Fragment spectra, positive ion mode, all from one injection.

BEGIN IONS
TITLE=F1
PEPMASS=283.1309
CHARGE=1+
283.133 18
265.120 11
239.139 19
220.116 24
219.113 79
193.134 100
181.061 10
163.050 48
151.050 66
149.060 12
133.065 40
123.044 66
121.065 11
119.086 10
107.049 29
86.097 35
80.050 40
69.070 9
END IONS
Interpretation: Losses from the precursor: H2O to 265.120. Fragments with one fitting formula: 123.044 C7H7O2+, 121.065 C8H9O+, 119.086 C9H11+, 107.049 C7H7O+, 86.097 C5H12N+, 80.050 C5H6N+, 69.070 C5H9+. Formula: undetermined. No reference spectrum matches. Elutes at 3.1 min.

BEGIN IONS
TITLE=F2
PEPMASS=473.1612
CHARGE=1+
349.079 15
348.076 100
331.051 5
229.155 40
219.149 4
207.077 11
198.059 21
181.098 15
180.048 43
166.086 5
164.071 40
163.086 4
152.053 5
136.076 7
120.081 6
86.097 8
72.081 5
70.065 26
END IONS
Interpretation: Fragments with one fitting formula: 136.076 C8H10NO+, 120.081 C8H10N+, 86.097 C5H12N+, 72.081 C4H10N+, 70.065 C4H8N+. Formula: undetermined. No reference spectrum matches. Elutes at 3.1 min.

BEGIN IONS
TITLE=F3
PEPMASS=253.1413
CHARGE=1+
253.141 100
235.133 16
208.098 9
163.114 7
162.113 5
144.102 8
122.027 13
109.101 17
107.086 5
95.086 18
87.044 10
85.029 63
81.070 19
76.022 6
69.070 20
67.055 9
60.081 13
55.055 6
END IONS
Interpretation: Best ion formula, uncertain: C12H22NaO4+. The call may need more than this one scan. Elutes at 3.1 min.
Fragment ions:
253.141: C12H22NaO4+ precursor
109.101: C8H13+
107.086: C8H11+
95.086: C7H11+
87.044: C4H7O2+
85.029: C4H5O2+
81.070: C6H9+
69.070: C5H9+
67.055: C5H7+
55.055: C4H7+

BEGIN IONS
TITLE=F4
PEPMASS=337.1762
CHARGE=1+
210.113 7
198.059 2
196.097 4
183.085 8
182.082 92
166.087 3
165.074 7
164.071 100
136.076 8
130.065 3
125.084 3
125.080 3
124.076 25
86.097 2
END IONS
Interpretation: Best ion formula, uncertain: C17H25N2O5+. This ion alone may not settle the call. Elutes at 3.1 min.
Fragment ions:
210.113: C11H16NO3+
196.097: C10H14NO3+
182.082: C9H12NO3+
164.071: C9H10NO2+
136.076: C8H10NO+
124.076: C7H10NO+

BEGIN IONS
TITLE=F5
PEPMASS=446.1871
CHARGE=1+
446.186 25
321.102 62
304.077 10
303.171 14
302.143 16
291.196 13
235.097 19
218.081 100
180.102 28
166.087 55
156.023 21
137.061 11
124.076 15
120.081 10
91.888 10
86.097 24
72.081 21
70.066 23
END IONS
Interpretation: Fragments with one fitting formula: 124.076 C7H10NO+, 120.081 C8H10N+, 86.097 C5H12N+, 72.081 C4H10N+, 70.066 C4H8N+. Formula: undetermined. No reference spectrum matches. Elutes at 3.1 min.

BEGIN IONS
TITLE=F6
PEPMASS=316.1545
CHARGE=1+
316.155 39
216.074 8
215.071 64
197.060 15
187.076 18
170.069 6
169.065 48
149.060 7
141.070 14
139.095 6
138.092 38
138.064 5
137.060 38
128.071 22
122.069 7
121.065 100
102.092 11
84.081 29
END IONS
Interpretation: C18H22NO4+; most likely C18H21NO4 as [M+H]+. No structure assigned. Elutes at 3.1 min.
Fragment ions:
316.155: C18H22NO4+ precursor
215.071: C13H11O3+
197.060: C13H9O2+
187.076: C12H11O2+
169.065: C12H9O+
149.060: C9H9O2+
141.070: C11H9+
138.092: C8H12NO+
137.060: C8H9O2+
128.071: C6H10NO2+
121.065: C8H9O+
102.092: C5H12NO+
84.081: C5H10N+

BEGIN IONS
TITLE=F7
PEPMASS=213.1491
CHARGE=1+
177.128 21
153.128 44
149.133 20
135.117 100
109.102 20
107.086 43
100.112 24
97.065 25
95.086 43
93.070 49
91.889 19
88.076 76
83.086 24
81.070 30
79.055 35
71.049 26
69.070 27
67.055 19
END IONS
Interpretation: Losses from the precursor: 2 H2O to 177.128, C2H4O2 to 153.128, CH2O2 + H2O to 149.133. Fragments with one fitting formula: 153.128 C10H17O+, 149.133 C11H17+, 135.117 C10H15+, 109.102 C8H13+, 107.086 C8H11+, 97.065 C6H9O+, 95.086 C7H11+, 93.070 C7H9+, 83.086 C6H11+, 81.070 C6H9+, 79.055 C6H7+, 71.049 C4H7O+, 69.070 C5H9+, 67.055 C5H7+. Formula: undetermined. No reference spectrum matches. Elutes at 3.1 min.

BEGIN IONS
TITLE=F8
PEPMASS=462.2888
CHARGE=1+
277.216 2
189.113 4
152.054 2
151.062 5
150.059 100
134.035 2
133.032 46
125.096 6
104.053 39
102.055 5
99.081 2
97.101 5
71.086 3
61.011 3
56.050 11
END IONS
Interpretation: Best ion formula, uncertain: C23H44NO6S+. Elutes at 3.1 min.
Fragment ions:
189.113: C9H17O4+
150.059: C5H12NO2S+
133.032: C5H9O2S+
125.096: C8H13O+
104.053: C4H10NS+
102.055: C4H8NO2+
97.101: C7H13+
56.050: C3H6N+

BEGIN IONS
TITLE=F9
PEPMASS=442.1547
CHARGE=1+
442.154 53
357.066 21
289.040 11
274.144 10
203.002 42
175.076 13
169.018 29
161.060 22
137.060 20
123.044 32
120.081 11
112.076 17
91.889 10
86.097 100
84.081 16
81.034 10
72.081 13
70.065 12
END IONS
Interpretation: Likely CCOC1=CC(=Cc2c(N)n3nc(CC(=O)N4CCCCC4)sc3nc2=O)C=CC1=O (C21H23N5O4S, [M+H]+). Elutes at 3.1 min.
Structure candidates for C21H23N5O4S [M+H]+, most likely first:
CCOC1=CC(=Cc2c(N)n3nc(CC(=O)N4CCCCC4)sc3nc2=O)C=CC1=O: 70%
not listed: 30%
Fragment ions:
442.154: C21H24N5O4S+ precursor
357.066: C16H13N4O4S+ (C5H11N lost)
289.040: C12H9N4O3S+
274.144: C16H20NO3+
175.076: C11H11O2+
169.018: C5H5N4OS+
161.060: C10H9O2+
137.060: C8H9O2+
123.044: C7H7O2+
120.081: C8H10N+
112.076: C6H10NO+
86.097: C5H12N+
84.081: C5H10N+ tetrahydropyridinium (piperidine type)
81.034: C5H5O+
72.081: C4H10N+
70.065: C4H8N+

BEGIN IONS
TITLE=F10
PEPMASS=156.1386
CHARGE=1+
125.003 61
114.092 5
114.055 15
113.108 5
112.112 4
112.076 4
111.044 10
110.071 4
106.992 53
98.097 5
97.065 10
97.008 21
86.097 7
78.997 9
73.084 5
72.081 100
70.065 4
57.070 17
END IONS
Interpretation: C9H18NO+; most likely C9H17NO as [M+H]+. No structure assigned. Much of the strong signal is not assigned to this ion. Elutes at 3.2 min.

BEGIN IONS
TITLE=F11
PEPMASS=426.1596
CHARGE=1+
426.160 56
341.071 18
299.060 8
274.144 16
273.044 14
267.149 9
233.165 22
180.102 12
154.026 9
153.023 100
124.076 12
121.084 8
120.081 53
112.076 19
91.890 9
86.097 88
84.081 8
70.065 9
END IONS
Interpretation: Fragments with one fitting formula: 124.076 C7H10NO+, 120.081 C8H10N+, 112.076 C6H10NO+, 86.097 C5H12N+, 84.081 C5H10N+, 70.065 C4H8N+. Formula: undetermined. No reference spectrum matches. Elutes at 3.2 min.

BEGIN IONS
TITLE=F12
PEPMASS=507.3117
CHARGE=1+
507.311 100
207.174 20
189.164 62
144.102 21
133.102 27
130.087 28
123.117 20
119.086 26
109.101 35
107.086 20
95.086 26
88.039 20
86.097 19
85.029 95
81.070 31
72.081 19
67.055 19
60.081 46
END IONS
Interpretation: Fragments with one fitting formula: 144.102 C7H14NO2+, 133.102 C10H13+, 130.087 C6H12NO2+, 123.117 C9H15+, 119.086 C9H11+, 109.101 C8H13+, 107.086 C8H11+, 95.086 C7H11+, 88.039 C3H6NO2+, 86.097 C5H12N+, 85.029 C4H5O2+, 81.070 C6H9+, 72.081 C4H10N+, 67.055 C5H7+, 60.081 C3H10N+. Formula: undetermined. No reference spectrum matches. Elutes at 3.2 min.

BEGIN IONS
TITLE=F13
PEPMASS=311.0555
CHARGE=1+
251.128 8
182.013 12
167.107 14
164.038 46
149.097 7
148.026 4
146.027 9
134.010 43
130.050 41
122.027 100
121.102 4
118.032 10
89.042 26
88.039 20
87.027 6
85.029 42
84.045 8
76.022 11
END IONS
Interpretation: Tentatively CSCCCNC(=S)SCC(NC(C)=O)C(=O)O (C10H18N2O3S3, [M+H]+). Elutes at 3.2 min.
Structure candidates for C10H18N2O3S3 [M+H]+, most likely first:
CSCCCNC(=S)SCC(NC(C)=O)C(=O)O: 62%
not listed: 38%
Fragment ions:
182.013: C5H12NS3+
167.107: C10H15O2+
164.038: C5H10NO3S+
149.097: C10H13O+
148.026: C5H10NS2+
146.027: C5H8NO2S+
134.010: C4H8NS2+
130.050: C5H8NO3+
122.027: C3H8NO2S+
121.102: C9H13+
118.032: C4H8NOS+
89.042: C4H9S+
88.039: C3H6NO2+
87.027: C4H7S+
85.029: C4H5O2+
84.045: C4H6NO+
76.022: C2H6NS+

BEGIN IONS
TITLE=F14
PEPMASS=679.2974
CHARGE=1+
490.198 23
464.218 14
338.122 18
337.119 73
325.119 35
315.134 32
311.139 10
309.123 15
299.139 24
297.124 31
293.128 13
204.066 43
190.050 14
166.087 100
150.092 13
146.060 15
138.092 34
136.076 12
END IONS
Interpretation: [M+H]+ of C35H42N4O10; a weak lead is Hv-NCC-1, COC(=O)C1C(=O)c2c([nH]c(Cc3[nH]c(C=O)c(C)c3CCO)c2C)C1c1[nH]c(CC2NC(=O)C(C(O)CO)=C2C)c(C)c1CCC(=O)O or something close to it. Elutes at 3.2 min.
Structure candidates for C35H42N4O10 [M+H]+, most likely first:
Hv-NCC-1, COC(=O)C1C(=O)c2c([nH]c(Cc3[nH]c(C=O)c(C)c3CCO)c2C)C1c1[nH]c(CC2NC(=O)C(C(O)CO)=C2C)c(C)c1CCC(=O)O: 34%
COC(=O)CCc1c(C2c3[nH]c(Cc4[nH]c(C=O)c(C)c4CCO)c(C)c3C(=O)C2C(=O)O)[nH]c(CC2NC(=O)C(C(O)CO)=C2C)c1C (in silico): 3%
not listed: 63%
Fragment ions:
490.198: C27H28N3O6+
464.218: C26H30N3O5+
337.119: C19H17N2O4+
325.119: C18H17N2O4+
315.134: C17H19N2O4+
311.139: C18H19N2O3+
309.123: C18H17N2O3+
299.139: C17H19N2O3+
297.124: C17H17N2O3+
293.128: C18H17N2O2+
204.066: C11H10NO3+
190.050: C10H8NO3+
166.087: C9H12NO2+
150.092: C9H12NO+
146.060: C9H8NO+
138.092: C8H12NO+
136.076: C8H10NO+

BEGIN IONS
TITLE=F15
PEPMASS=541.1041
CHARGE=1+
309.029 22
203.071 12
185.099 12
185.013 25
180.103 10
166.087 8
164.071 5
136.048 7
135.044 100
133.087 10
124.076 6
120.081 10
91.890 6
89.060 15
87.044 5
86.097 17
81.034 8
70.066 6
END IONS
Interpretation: Fragments with one fitting formula: 166.087 C9H12NO2+, 133.087 C6H13O3+, 124.076 C7H10NO+, 120.081 C8H10N+, 89.060 C4H9O2+, 87.044 C4H7O2+, 86.097 C5H12N+, 81.034 C5H5O+, 70.066 C4H8N+. Formula: undetermined. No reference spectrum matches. Elutes at 3.2 min.

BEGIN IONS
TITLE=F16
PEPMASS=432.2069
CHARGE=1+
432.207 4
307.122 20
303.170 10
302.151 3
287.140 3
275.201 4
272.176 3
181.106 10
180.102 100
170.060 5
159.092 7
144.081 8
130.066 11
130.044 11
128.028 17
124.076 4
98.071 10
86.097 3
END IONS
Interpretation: Candidate ion formulas, none certain: C21H30N5O3S+ (92% of fragment height). Top candidate: [M+H]+ of C21H29N5O3S. Under C21H30N5O3S+: main product ions: 307.122 C14H19N4O2S+, 303.170 C17H23N2O3+, 180.102 C10H14NO2+, 159.092 C10H11N2+, 144.081 C10H10N+, 130.066 C9H8N+, 130.044 C4H8N3S+, 128.028 C4H6N3S+, 124.076 C7H10NO+, 98.071 C4H8N3+. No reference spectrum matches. Elutes at 3.3 min.

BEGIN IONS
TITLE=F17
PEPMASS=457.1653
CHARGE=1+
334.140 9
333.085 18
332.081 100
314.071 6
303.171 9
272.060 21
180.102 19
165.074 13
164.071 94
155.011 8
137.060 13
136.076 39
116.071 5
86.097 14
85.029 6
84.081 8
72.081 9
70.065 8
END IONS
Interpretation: Best ion formula, uncertain: C21H25N6O4S+. Elutes at 3.3 min.
Fragment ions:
332.081: C14H14N5O3S+
314.071: C14H12N5O2S+
303.171: C17H23N2O3+
272.060: C12H10N5OS+
180.102: C10H14NO2+
164.071: C9H10NO2+
136.076: C8H10NO+
116.071: C5H10NO2+
86.097: C5H12N+
85.029: C4H5O2+
84.081: C5H10N+
72.081: C4H10N+
70.065: C4H8N+

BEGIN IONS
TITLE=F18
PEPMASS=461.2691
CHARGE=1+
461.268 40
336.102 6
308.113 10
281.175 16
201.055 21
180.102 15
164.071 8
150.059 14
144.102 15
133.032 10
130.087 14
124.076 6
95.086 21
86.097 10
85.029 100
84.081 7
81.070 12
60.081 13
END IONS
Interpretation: Fragments with one fitting formula: 144.102 C7H14NO2+, 130.087 C6H12NO2+, 124.076 C7H10NO+, 95.086 C7H11+, 86.097 C5H12N+, 85.029 C4H5O2+, 84.081 C5H10N+, 81.070 C6H9+, 60.081 C3H10N+. Candidate ion formulas, none certain: C22H41N2O6S+ (89% of fragment height). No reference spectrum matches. Elutes at 3.3 min.

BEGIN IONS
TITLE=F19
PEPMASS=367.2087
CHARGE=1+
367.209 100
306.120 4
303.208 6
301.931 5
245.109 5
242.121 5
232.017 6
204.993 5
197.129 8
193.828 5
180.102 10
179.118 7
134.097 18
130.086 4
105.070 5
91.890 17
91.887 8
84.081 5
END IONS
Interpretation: Fragments with one fitting formula: 134.097 C9H12N+, 130.086 C6H12NO2+, 105.070 C8H9+, 84.081 C5H10N+. Formula: undetermined. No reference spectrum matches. Elutes at 3.3 min.

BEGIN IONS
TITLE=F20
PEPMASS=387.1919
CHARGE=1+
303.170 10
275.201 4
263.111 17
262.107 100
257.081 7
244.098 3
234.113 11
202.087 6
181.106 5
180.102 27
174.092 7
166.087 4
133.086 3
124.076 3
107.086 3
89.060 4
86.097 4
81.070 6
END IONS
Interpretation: Best ion formula, uncertain: C21H27N2O5+. Elutes at 3.4 min.
Fragment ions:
303.170: C17H23N2O3+ (C4H4O2 lost)
262.107: C14H16NO4+
257.081: C15H13O4+
234.113: C13H16NO3+
202.087: C12H12NO2+
180.102: C10H14NO2+
174.092: C11H12NO+
166.087: C9H12NO2+
81.070: C6H9+

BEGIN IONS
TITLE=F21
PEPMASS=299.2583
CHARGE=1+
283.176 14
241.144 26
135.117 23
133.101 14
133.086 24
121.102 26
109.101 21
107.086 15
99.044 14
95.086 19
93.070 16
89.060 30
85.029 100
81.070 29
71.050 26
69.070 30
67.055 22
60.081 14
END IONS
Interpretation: Fragments with one fitting formula: 133.086 C6H13O3+, 109.101 C8H13+, 99.044 C5H7O2+, 95.086 C7H11+, 93.070 C7H9+, 89.060 C4H9O2+, 85.029 C4H5O2+, 81.070 C6H9+, 71.050 C4H7O+, 69.070 C5H9+, 67.055 C5H7+, 60.081 C3H10N+. Formula: undetermined. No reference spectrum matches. Elutes at 3.4 min.

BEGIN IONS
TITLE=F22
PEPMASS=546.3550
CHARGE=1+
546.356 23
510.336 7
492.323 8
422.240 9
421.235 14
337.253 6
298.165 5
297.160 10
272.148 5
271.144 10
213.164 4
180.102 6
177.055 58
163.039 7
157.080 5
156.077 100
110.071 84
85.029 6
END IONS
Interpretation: [M+H]+ of C30H47N3O6; probably His-CA, CC(CCC(=O)NC(Cc1cnc[nH]1)C(=O)O)C1CCC2C3C(O)CC4CC(O)CCC4(C)C3CC(O)C12C or a near isomer. Elutes at 3.5 min.
Structure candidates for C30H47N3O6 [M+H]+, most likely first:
His-CA, CC(CCC(=O)NC(Cc1cnc[nH]1)C(=O)O)C1CCC2C3C(O)CC4CC(O)CCC4(C)C3CC(O)C12C: 20%
CC(CCC(=O)NC(Cc1c[nH]cn1)C(=O)O)C1C(O)CC2C3C(O)CC4CC(O)CCC4(C)C3CCC21C (in silico): 3%
His-bMCA, CC(CCC(=O)NC(Cc1cnc[nH]1)C(=O)O)C1CCC2C3C(O)C(O)C4CC(O)CCC4(C)C3CCC12C (in silico): 3%
not listed: 74%
Fragment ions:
546.356: C30H48N3O6+ precursor
492.323: C30H42N3O3+ (3 H2O lost)
421.235: C22H33N2O6+
337.253: C24H33O+
298.165: C15H24NO5+
297.160: C18H21N2O2+
271.144: C16H19N2O2+
180.102: C10H14NO2+
177.055: C10H9O3+
163.039: C9H7O3+
156.077: C6H10N3O2+
110.071: C5H8N3+
85.029: C4H5O2+

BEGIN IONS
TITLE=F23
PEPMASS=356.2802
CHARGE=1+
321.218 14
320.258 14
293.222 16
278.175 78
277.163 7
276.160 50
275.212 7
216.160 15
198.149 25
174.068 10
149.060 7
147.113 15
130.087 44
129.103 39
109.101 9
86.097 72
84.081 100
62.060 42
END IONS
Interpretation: Best ion formula, uncertain: C20H38NO4+. Elutes at 3.5 min.
Fragment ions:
320.258: C20H34NO2+ (2 H2O lost)
216.160: C11H22NO3+
198.149: C11H20NO2+
149.060: C9H9O2+
130.087: C6H12NO2+
109.101: C8H13+
86.097: C5H12N+
84.081: C5H10N+
62.060: C2H8NO+

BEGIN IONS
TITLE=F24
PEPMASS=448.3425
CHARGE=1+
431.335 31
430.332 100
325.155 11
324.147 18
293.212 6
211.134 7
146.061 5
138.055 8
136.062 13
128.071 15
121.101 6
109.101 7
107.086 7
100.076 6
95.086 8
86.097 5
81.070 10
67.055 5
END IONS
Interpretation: Best ion formula, uncertain: C27H46NO4+. Elutes at 3.5 min.
Fragment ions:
430.332: C27H44NO3+ (H2O lost)
293.212: C18H29O3+
211.134: C12H19O3+
146.061: C9H8NO+
138.055: C7H8NO2+
128.071: C6H10NO2+
121.101: C9H13+
109.101: C8H13+
107.086: C8H11+
100.076: C5H10NO+
95.086: C7H11+
86.097: C5H12N+
81.070: C6H9+
67.055: C5H7+

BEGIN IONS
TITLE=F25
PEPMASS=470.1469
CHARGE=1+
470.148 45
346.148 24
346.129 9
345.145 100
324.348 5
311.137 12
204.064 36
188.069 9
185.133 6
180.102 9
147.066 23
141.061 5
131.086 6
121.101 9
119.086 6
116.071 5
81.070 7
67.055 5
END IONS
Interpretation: Fragments with one fitting formula: 147.066 C6H11O4+, 131.086 C10H11+, 121.101 C9H13+, 119.086 C9H11+, 116.071 C5H10NO2+, 81.070 C6H9+, 67.055 C5H7+. Formula: undetermined. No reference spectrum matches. Elutes at 3.6 min.

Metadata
Sample origin: Homo sapiens
Mass spectrometer: Q Exactive
Preparation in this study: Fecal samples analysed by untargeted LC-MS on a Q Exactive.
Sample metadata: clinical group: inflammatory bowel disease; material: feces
Data set: IBD Stool Samples Metabolomics
